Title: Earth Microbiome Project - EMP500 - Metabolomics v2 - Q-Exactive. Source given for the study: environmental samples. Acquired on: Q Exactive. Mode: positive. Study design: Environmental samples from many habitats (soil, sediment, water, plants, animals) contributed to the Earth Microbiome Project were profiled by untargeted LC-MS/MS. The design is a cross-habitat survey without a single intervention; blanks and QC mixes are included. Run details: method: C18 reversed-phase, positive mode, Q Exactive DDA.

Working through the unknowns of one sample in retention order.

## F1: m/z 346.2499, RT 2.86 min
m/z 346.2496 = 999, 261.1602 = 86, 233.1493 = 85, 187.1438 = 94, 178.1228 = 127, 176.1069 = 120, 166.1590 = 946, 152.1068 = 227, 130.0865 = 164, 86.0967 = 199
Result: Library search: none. No formula scored well. Small ions: 166.1590 C11H20N+, 152.1068 C9H14NO+, 130.0865 C6H12NO2+, 86.0967 C5H12N+. Often a marker: 86.0967 (leucine or isoleucine immonium); isomers are possible.

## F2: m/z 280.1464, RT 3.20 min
m/z 280.1460 = 999 (C16H23ClNO+ precursor), 249.1043 = 184 (C15H18ClO+ loss of CH5N), 223.8434 = 36, 207.0576 = 129 (C12H12ClO+ loss of C4H11N), 193.0413 = 86 (C11H10ClO+ loss of C5H13N), 181.0409 = 282 (C10H10ClO+ loss of C6H13N), 179.0257 = 83 (C10H8ClO+), 167.0254 = 46 (C9H8ClO+), 83.0856 = 124 (C6H11+), 70.0655 = 35 (C4H8N+)
Result: Ion C16H23ClNO+, likely [M+H]+ of C16H22ClNO; structure open. Estimated probability 0.80.
Chance of each structure for C16H22ClNO [M+H]+: CNC(c1cc(Cl)cc2c1OCC2)C1(C)CCCC1 0.16; CC(C)=CCOc1ccc(Cl)c2c1CCN(C)CC2 0.09; CC1(C(N)c2cc(Cl)cc3c2OCC3)CCCCC1 0.07; not listed 0.68

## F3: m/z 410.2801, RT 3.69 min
m/z 410.2804 = 999 (C25H36N3O2+ precursor), 294.0016 = 62, 269.1278 = 72 (C16H17N2O2+), 259.1447 = 143 (C15H19N2O2+), 182.9689 = 64, 176.1683 = 69, 138.1277 = 448 (C9H16N+), 93.0700 = 68 (C7H9+), 70.0656 = 84 (C4H8N+), 63.9683 = 56
Result: Best ion formula, uncertain: C25H36N3O2+. Estimated probability 0.88.

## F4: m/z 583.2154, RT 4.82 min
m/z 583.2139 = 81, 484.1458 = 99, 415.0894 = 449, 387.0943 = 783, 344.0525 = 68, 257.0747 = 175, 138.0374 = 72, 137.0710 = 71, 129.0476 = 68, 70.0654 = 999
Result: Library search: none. No formula scored well. Small ions: 137.0710 C7H9N2O+, 70.0654 C4H8N+. Often a marker: 70.0654 (proline immonium); isomers are possible.

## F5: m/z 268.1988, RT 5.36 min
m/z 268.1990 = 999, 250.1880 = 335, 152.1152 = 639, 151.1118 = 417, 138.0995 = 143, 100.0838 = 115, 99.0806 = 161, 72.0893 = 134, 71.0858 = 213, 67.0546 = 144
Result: Composition C16H27O3+; not identified further. The selected precursor is its M+1 isotope peak.

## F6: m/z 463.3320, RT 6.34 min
m/z 347.2181 = 124, 291.1941 = 64, 161.1074 = 999 (C10H13N2+), 95.0854 = 43 (C7H11+), 93.0699 = 79 (C7H9+), 91.0542 = 40 (C7H7+), 81.0699 = 35, 67.0545 = 45 (C5H7+)
Result: Best ion formula, uncertain: C30H43N2O2+. This spectrum alone may not be enough to confirm it. Estimated probability 0.62.
Chance of each structure for C30H42N2O2 [M+H]+: 1,4-bis(2-ethylhexylamino)anthracene-9,10-dione, CCCCC(CC)CNc1ccc(NCC(CC)CCCC)c2c1C(=O)c1ccccc1C2=O 0.10; 1,4-bis(octylamino)anthracene-9,10-dione, CCCCCCCCNc1ccc(NCCCCCCCC)c2c1C(=O)c1ccccc1C2=O 0.08; not listed 0.82

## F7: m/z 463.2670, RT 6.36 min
m/z 463.2657 = 999 (C24H40NaO7+ precursor), 347.2196 = 225 (C19H32NaO4+), 291.1936 = 74 (C16H28NaO3+), 161.1074 = 177, 136.9990 = 20, 107.0855 = 25 (C8H11+), 95.0854 = 29 (C7H11+), 93.0700 = 32 (C7H9+), 81.0700 = 23 (C6H9+), 67.0545 = 24 (C5H7+)
Result: Best ion formula, uncertain: C24H40NaO7+. Another ion of the same compound would help confirm this. Estimated probability 0.75.

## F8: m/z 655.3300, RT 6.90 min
m/z 437.2167 = 123 (C23H33O8+), 341.1568 = 94 (C15H26NaO7+), 337.1618 = 207 (C16H26NaO6+), 323.1465 = 129 (C15H24NaO6+), 291.1565 = 222 (C15H24NaO4+), 290.1494 = 485 (C15H23NaO4+•), 261.1460 = 999 (C14H22NaO3+), 237.1102 = 168 (C11H18NaO4+), 223.0939 = 212 (C10H16NaO4+), 177.0887 = 211 (C9H14NaO2+)
Result: Ion C31H52NaO13+, likely [M+Na]+ of C31H52O13; structure open. Another ion of the same compound would help confirm this. Estimated probability 0.78.

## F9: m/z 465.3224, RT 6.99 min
m/z 251.2008 = 133 (C16H27O2+), 223.2054 = 145 (C15H27O+), 155.1066 = 268 (C9H15O2+), 141.1275 = 145 (C9H17O+), 125.0957 = 170 (C8H13O+), 123.1170 = 111 (C9H15+), 109.1012 = 193 (C8H13+), 95.0856 = 999 (C7H11+), 81.0701 = 204 (C6H9+), 67.0546 = 212 (C5H7+)
Result: Best ion formula, uncertain: C27H45O6+. This scan alone may not settle the call. Estimated probability 0.74.

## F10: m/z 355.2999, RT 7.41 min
m/z 355.3017 = 999 (C25H39O+ precursor), 337.2888 = 255 (C25H37+ loss of H2O), 243.2098 = 319, 173.1326 = 153 (C13H17+), 135.1167 = 159 (C10H15+), 133.1012 = 145 (C10H13+), 121.1013 = 190, 109.1014 = 199 (C8H13+), 95.0854 = 229 (C7H11+), 81.0702 = 216 (C6H9+)
Result: Composition C25H39O+; not identified further. Estimated probability 0.99.
Chance of each structure for C25H42O3 [M+H-2H2O]+: CC(=O)CCC(C)C1CCC2C3C(O)CC4CC(O)CCC4(C)C3CCC12C 0.08; CC(=O)CCC(C)C1CCC2C3CCC4CC(O)CCC4(C)C3CC(O)C12C (in silico) 0.07; CC(CO)CCC1CC2C(CC3C2CCC2C3CCC3CC(O)CCC32C)O1 0.06; CC(=O)CCC(C)C1CCC2C3CC(O)C4CC(O)CCC4(C)C3CCC12C 0.03; not listed 0.76

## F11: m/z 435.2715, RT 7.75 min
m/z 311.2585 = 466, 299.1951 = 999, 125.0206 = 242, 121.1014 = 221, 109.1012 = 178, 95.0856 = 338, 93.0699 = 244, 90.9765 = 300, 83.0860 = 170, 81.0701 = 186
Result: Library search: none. No formula scored well. Small ions: 109.1012 C8H13+, 95.0856 C7H11+, 93.0699 C7H9+, 83.0860 C6H11+, 81.0701 C6H9+.

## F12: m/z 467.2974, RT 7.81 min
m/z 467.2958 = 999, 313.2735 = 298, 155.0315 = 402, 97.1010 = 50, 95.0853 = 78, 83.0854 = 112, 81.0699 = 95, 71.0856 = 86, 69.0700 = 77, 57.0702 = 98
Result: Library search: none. Ranked ion formulas (unconfirmed): C24H44NaO7+ (76% of fragment height). Small ions: 97.1010 C7H13+, 95.0853 C7H11+, 83.0854 C6H11+, 81.0699 C6H9+, 71.0856 C5H11+, 69.0700 C5H9+, 57.0702 C4H9+.

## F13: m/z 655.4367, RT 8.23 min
m/z 215.1428 = 134 (C15H19O+), 159.0804 = 109 (C11H11O+), 149.0964 = 120, 147.0805 = 205 (C10H11O+), 135.0805 = 114 (C9H11O+), 121.1010 = 120, 119.0856 = 135 (C9H11+), 109.1012 = 999 (C8H13+), 105.0698 = 100 (C8H9+), 67.0545 = 90 (C5H7+)
Result: Best ion formula, uncertain: C40H60FO6+. Estimated probability 0.61.
Chance of each structure for C40H59FO6 [M+H]+: CCCCCC=CCC=CCCCCCCCC(=O)OCC(=O)C1(O)C(C)CC2C3CCC4=CC(=O)C=CC4(C)C3(F)C(O)CC21C 0.44; not listed 0.56

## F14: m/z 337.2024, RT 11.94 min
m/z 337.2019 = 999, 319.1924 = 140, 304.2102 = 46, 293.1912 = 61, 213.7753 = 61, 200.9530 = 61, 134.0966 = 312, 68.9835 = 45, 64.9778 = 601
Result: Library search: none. No formula scored well. Mass differences fit H2O to 319.1924. Small ions: 134.0966 C9H12N+.
